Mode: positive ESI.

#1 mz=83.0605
53.0027 391
53.9980 20
55.0184 18
55.0547 287
55.9888 16
56.0500 999 C3H6N+ (HCN lost)
56.9653 23
57.0704 27
59.0496 80
60.8973 16
67.0546 45
71.0294 73
74.0604 31
74.0968 44
83.0605 881 C4H7N2+ precursor
Annotation?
Likely formula C4H6N2 ([M+H]+, ion C4H7N2+). Retention 122 s.
Chance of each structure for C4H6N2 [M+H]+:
Fomepizole, Cc1cn[nH]c1: 42%
4-methylimidazole, Cc1cnc[nH]1: 8%
not listed: 50%

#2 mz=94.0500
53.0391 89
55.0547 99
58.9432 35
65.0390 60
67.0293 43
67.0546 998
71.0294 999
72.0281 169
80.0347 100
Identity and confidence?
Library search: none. No confident formula. Retention 123 s.

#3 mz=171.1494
57.0340 160 C3H5O+
58.0656 152 C3H8N+
67.0546 236 C5H7+
72.0447 564 C3H6NO+ (C6H13N lost)
83.0857 180 C6H11+ (C3H8N2O lost)
88.9527 514
89.0710 733 C3H9N2O+ (C6H10 lost)
93.0700 202 C7H9+ (C2H10N2O lost)
97.0649 207 C6H9O+ (C3H10N2 lost)
106.9633 136
107.0857 277 C8H11+ (CH8N2O lost)
109.1014 599 C8H13+ (CH6N2O lost)
111.0807 275 C7H11O+ (C2H8N2 lost)
125.0964 348 C8H13O+ (CH6N2 lost)
130.9668 246
148.9772 577
153.0912 280
171.1494 999 C9H19N2O+ precursor
What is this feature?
Ion formula probably C9H19N2O+. Retention 124 s.

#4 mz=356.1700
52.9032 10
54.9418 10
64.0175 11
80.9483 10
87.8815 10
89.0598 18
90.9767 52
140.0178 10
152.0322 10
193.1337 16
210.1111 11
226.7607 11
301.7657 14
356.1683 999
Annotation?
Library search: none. No confident formula. Precursor loses C6H10O4 to 210.1111. Low-mass fragments fit 89.0598 C4H9O2+. Often a marker: 89.0598 (polyethylene glycol unit); isomers are possible. Retention 125 s.

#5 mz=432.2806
73.0651 12
87.0442 52 C4H7O2+
89.0598 999 C4H9O2+ (piece *CCOCCO)
90.0632 41
107.0705 18
131.0708 22
133.0864 589 C6H13O3+ (piece *CCOCCOCCO)
134.0897 36
175.0968 10
177.1125 147 C8H17O4+ (piece *CCOCCOCCOCCO)
178.1158 11
221.1386 19
283.1749 15
371.2275 11
415.2541 84 C18H39O10+ (NH3 lost)
416.2579 16
Best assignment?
[M+NH4]+ of C18H38O10, probably Nonaethylene glycol, OCCOCCOCCOCCOCCOCCOCCOCCOCCO. Likely class: Organooxygen compounds. Retention 125 s.
Chance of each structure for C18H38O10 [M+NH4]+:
Nonaethylene glycol, OCCOCCOCCOCCOCCOCCOCCOCCOCCO: 88%
not listed: 12%

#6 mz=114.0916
55.0548 45 C4H7+ (C2H5NO lost)
68.0499 69 C4H6N+ (C2H6O lost)
69.0702 112 C5H9+ (CH3NO lost)
70.0655 41 C4H8N+ (C2H4O lost)
71.0294 199
71.0494 27 C4H7O+ (C2H5N lost)
72.0282 28
72.0811 71 C4H10N+ (C2H2O lost)
72.9374 81
73.0651 46 C4H9O+ (C2H3N lost)
79.0544 65 C6H7+ (H2O + NH3 lost)
80.0346 81
86.0602 57 C4H8NO+ (C2H4 lost)
90.9477 30
91.0574 27
96.0808 107 C6H10N+ (H2O lost)
97.0649 42 C6H9O+ (NH3 lost)
114.0916 999 C6H12NO+ precursor
What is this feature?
Likely formula C6H11NO ([M+H]+, ion C6H12NO+). Retention 126 s.

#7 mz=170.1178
55.0547 318 C4H7+
72.0447 589 C3H6NO+ (C6H10O lost)
79.0544 266 C6H7+ (C3H9NO2 lost)
83.0857 530 C6H11+ (C3H5NO2 lost)
88.9527 746
89.0710 999
93.0700 311 C7H9+ (C2H7NO2 lost)
97.1014 516 C7H13+ (C2H3NO2 lost)
107.0857 699 C8H11+ (CH5NO2 lost)
111.0807 206 C7H11O+ (C2H5NO lost)
124.1125 193 C8H14N+ (CH2O2 lost)
125.0965 767 C8H13O+ (CH3NO lost)
128.9512 334
135.0809 298 C9H11O+ (H2O + NH3 lost)
146.9617 276
148.0188 195
153.0912 321 C9H13O2+ (NH3 lost)
170.1179 523 C9H16NO2+ precursor
What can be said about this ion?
Ion formula C9H16NO2+; adduct and structure open. Retention 127 s.

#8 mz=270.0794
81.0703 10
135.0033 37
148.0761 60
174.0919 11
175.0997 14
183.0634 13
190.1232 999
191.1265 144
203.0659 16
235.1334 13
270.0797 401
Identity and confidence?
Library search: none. Tentative formulas, best first: C12H16NO4S+ (63% of fragment height). The first would be C12H15NO4S as [M+H]+. Under C12H16NO4S+: fragment formulas: 190.1232 C12H16NO+, 148.0761 C9H10NO+. Precursor loses SO3 to 190.1232. Retention 128 s.

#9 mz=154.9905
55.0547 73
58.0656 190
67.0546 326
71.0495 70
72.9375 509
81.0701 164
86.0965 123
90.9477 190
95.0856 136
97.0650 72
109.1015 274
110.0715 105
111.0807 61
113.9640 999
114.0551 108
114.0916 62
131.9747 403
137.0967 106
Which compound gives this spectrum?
Probably not a sample metabolite as such: iron adduct ion, FeC4H7N2O+. Retention 128 s.

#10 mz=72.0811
53.0391 20
55.0548 799 C4H7+ (NH3 lost)
56.0500 21
56.0581 35
57.0578 229
72.0811 999 C4H10N+ precursor
Identity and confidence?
Ion formula C4H10N+; adduct and structure open. Retention 130 s.

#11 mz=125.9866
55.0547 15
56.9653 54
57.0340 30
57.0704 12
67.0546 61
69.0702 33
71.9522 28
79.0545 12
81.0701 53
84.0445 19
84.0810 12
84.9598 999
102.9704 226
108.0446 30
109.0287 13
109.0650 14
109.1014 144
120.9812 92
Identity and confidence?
Probably not a sample metabolite as such: calcium adduct ion, CaC3H4NO2+. Retention 131 s.

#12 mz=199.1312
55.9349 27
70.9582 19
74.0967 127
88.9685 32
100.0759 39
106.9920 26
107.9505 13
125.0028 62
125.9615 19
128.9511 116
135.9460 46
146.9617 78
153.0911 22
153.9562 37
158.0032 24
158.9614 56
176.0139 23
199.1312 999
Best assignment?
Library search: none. No confident formula. Low-mass fragments fit 74.0967 C4H12N+. Retention 131 s.

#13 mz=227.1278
69.0452 457
84.9599 405
85.0650 589 C5H9O+
90.9767 999
113.0599 358 C6H9O2+
123.0807 270 C8H11O+
144.9924 312
145.1016 376 C11H13+ (CH6O4 lost)
149.0963 291 C10H13O+ (C2H6O3 lost)
151.0756 651 C9H11O2+ (C3H8O2 lost)
163.0028 781
163.1119 264 C11H15O+ (CH2O2 + H2O lost)
163.9401 455
163.9652 535
169.0862 613 C9H13O3+ (C3H6O lost)
191.1073 761 C12H15O2+ (2 H2O lost)
209.1174 457 C12H17O3+ (H2O lost)
227.1266 325 C12H19O4+ precursor
Annotation?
Likely formula C12H18O4 ([M+H]+, ion C12H19O4+). Retention 133 s.

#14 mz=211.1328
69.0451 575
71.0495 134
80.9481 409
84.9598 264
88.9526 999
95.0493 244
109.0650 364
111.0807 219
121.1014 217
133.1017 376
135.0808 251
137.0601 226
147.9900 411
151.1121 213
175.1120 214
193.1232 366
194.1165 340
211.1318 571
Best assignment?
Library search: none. No confident formula. Precursor loses H2O to 193.1232, 2 H2O to 175.1120, C2H4O2 to 151.1121. Low-mass fragments fit 151.1121 C10H15O+, 135.0808 C9H11O+, 133.1017 C10H13+, 121.1014 C9H13+, 111.0807 C7H11O+, 109.0650 C7H9O+, 95.0493 C6H7O+, 71.0495 C4H7O+. Retention 133 s.

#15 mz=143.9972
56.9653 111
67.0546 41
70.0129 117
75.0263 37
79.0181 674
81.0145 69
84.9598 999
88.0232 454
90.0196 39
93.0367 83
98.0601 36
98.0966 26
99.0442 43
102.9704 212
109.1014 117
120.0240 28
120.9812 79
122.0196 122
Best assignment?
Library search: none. No confident formula. Low-mass fragments fit 79.0181 C5H3O+. Retention 134 s.

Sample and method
Sample origin: Mus musculus
Mass spectrometer: Q Exactive
Study design: Plasma from mice raised for 10 weeks under normal oxygen, intermittent hypoxia or intermittent hypercapnia, as a model of obstructive sleep apnea.
This injection: time: 10 weeks; material: blood plasma
Title: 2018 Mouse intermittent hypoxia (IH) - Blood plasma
Tags: intermittent hypoxia, Blood plasma
